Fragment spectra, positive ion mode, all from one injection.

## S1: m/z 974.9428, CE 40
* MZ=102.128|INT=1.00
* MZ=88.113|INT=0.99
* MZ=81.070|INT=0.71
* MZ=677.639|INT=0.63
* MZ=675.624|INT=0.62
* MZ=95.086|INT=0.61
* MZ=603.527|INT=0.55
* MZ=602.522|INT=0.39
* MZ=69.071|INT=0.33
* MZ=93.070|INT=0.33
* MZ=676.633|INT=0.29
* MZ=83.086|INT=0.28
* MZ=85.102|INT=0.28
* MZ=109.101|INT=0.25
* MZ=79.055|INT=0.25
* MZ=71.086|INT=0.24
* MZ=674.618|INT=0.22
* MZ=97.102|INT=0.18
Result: Small ions: 109.101 C8H13+, 102.128 C6H16N+, 97.102 C7H13+, 95.086 C7H11+, 93.070 C7H9+, 88.113 C5H14N+, 85.102 C6H13+, 83.086 C6H11+, 81.070 C6H9+, 79.055 C6H7+, 71.086 C5H11+, 69.071 C5H9+. The spectrum may be mixed. Observed at 17.1 min.

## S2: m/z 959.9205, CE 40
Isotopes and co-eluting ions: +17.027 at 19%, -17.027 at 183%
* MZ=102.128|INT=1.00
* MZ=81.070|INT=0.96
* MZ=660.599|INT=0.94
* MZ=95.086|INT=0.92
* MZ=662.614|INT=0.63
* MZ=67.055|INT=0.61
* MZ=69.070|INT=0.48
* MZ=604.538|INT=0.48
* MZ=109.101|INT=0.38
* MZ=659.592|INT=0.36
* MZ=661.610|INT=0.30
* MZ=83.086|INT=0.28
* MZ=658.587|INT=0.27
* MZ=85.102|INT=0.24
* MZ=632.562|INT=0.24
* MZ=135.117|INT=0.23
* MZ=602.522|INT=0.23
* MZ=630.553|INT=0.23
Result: Small ions: 135.117 C10H15+, 109.101 C8H13+, 102.128 C6H16N+, 95.086 C7H11+, 85.102 C6H13+, 83.086 C6H11+, 81.070 C6H9+, 69.070 C5H9+, 67.055 C5H7+. Observed at 17.1 min.

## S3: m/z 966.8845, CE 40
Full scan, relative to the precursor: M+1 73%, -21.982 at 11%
* MZ=621.617|INT=1.00 C41H81O3+
* MZ=71.085|INT=0.39 C5H11+
* MZ=85.101|INT=0.30 C6H13+
* MZ=665.586|INT=0.17 C45H77O3+
* MZ=81.069|INT=0.13 C6H9+
* MZ=91.053|INT=0.11
* MZ=311.236|INT=0.11 C22H31O+
* MZ=95.085|INT=0.11
* MZ=67.054|INT=0.10 C5H7+
* MZ=79.054|INT=0.09 C6H7+
* MZ=651.534|INT=0.08
* MZ=131.085|INT=0.07 C10H11+
* MZ=293.225|INT=0.07
* MZ=93.069|INT=0.07
* MZ=117.070|INT=0.06 C9H9+
* MZ=83.085|INT=0.06 C6H11+
* MZ=71.089|INT=0.06
* MZ=105.070|INT=0.06 C8H9+
Result: Ion formula probably C63H116NO5+. Observed at 17.1 min.

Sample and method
Organism: Mus musculus
Mass spectrometer: Thermo Q Exactive Plus Orbitrap
Time: 2 weeks post-surgery
Genotype: Fgf21 floxed control (wild type)
Material: heart
Method: positive ion mode, reversed phase C18
Treatment: sham surgery (control)
Study: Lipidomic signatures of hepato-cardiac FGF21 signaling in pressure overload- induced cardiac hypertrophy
